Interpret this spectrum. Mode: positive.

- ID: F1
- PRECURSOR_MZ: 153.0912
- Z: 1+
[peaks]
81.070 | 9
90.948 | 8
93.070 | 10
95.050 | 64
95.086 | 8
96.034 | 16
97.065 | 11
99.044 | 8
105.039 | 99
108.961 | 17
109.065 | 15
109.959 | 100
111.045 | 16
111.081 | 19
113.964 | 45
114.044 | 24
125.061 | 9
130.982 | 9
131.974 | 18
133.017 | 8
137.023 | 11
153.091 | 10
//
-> Ion C9H13O2+, likely [M+H]+ of C9H12O2; structure open. Much of the strong signal is not assigned to this ion. Retention time: 0.7 min.

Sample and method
Organism: Homo sapiens
Acquired on: Q Exactive
Preparation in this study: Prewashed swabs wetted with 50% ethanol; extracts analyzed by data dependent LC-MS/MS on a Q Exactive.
Material: skin and surface swab
Extract: 50% ethanol swab
Title: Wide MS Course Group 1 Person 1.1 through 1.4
